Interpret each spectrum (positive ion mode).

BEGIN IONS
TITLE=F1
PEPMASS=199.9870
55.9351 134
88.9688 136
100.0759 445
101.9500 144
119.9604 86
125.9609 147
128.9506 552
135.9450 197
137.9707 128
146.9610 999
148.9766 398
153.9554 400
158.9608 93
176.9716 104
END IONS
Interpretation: Reads as inorganic or metal-containing ion. Estimated probability 0.80. Observed at 4.1 min.

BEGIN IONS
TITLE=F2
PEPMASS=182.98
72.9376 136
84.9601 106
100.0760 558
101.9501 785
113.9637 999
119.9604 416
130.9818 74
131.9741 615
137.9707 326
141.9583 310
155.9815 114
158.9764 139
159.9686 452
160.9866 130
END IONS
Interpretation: Reads as inorganic or metal-containing ion. Estimated probability 0.80. Observed at 4.1 min.

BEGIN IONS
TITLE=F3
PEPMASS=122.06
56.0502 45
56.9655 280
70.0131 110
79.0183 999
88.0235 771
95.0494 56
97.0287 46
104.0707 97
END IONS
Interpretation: Low-mass fragments fit 95.0494 C6H7O+, 79.0183 C5H3O+. No confident formula. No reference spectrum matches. Observed at 4.2 min.

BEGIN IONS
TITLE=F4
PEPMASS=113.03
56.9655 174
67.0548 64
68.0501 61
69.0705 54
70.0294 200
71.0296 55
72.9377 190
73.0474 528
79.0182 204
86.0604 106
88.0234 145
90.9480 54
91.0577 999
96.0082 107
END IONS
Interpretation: Low-mass fragments fit 68.0501 C4H6N+, 67.0548 C5H7+. No confident formula. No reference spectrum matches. Observed at 4.1 min.

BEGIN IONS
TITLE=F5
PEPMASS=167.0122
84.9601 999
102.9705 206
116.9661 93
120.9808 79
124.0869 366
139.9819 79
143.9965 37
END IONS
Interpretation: Reads as inorganic or metal-containing ion. Estimated probability 0.80. Observed at 4.1 min.

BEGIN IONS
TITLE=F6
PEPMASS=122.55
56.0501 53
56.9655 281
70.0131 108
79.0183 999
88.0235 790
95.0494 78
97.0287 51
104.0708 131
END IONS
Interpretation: No confident formula. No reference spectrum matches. Observed at 4.2 min.

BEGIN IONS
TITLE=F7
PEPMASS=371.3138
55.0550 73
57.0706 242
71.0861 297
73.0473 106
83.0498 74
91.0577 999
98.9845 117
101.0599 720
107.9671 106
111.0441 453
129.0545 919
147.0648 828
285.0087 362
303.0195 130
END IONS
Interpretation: Low-mass fragments fit 129.0545 C6H9O3+, 111.0441 C6H7O2+, 101.0599 C5H9O2+, 83.0498 C5H7O+, 71.0861 C5H11+, 57.0706 C4H9+. No confident formula. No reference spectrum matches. Observed at 4.1 min.

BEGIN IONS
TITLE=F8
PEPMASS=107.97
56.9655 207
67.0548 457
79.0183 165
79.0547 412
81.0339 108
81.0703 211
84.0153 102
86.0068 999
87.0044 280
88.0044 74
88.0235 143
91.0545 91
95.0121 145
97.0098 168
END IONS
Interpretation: No confident formula. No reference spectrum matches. Observed at 4.2 min.

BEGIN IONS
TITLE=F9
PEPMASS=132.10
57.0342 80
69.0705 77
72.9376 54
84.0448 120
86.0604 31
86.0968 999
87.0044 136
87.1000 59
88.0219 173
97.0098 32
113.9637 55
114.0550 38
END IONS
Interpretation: No confident formula. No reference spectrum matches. Observed at 4.2 min.

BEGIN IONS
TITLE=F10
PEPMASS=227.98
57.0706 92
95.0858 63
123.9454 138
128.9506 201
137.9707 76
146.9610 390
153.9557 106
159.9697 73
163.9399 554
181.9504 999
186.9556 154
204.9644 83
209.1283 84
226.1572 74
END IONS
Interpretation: Reads as inorganic or metal-containing ion. Estimated probability 0.80. Observed at 4.1 min.

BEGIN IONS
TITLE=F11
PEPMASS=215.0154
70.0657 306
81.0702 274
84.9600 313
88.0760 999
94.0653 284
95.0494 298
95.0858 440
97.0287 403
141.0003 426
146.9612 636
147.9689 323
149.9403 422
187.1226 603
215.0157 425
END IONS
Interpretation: No confident formula. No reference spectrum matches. Observed at 4.0 min.

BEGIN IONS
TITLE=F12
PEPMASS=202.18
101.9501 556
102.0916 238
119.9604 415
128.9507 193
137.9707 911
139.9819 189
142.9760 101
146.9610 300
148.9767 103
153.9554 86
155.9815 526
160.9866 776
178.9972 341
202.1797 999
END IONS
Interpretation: Low-mass fragments fit 102.0916 C5H12NO+. No confident formula. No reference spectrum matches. Observed at 4.0 min.

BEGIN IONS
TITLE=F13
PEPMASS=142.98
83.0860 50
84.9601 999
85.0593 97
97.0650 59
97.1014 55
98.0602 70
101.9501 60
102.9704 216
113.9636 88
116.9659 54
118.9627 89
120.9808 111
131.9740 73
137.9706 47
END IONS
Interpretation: Likely calcium adduct ion: CaC7H3O+. Estimated probability 0.56. Observed at 4.1 min.

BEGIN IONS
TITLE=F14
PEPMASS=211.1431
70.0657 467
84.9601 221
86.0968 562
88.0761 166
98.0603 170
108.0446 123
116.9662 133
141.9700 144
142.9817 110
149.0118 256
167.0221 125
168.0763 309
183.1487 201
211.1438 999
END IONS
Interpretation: Low-mass fragments fit 108.0446 C6H6NO+, 98.0603 C5H8NO+, 88.0761 C4H10NO+, 86.0968 C5H12N+, 70.0657 C4H8N+. Commonly read as 86.0968 (leucine or isoleucine immonium), 70.0657 (proline immonium), though other structures fit. No confident formula. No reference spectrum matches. Observed at 4.1 min.

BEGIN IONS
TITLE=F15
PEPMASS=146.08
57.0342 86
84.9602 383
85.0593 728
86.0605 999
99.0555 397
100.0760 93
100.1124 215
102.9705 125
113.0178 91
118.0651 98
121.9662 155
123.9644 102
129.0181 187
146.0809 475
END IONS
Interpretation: Low-mass fragments fit 100.0760 C5H10NO+, 99.0555 C4H7N2O+, 86.0605 C4H8NO+. No confident formula. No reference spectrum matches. Observed at 4.1 min.

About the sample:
Sample origin: Nostoc punctiforme
MS platform: Q Exactive
Preparation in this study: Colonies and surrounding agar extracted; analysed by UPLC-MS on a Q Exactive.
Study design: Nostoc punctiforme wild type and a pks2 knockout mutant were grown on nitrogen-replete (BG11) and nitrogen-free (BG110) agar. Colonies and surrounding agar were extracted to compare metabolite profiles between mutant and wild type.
Sample: strain: ATCC 29133 (PCC 73102); extract: colony and surrounding agar; genotype: wild type; medium: BG11 agar (with nitrogen)
Dataset: Nostoc punctiforme ATCC 29133
Accession: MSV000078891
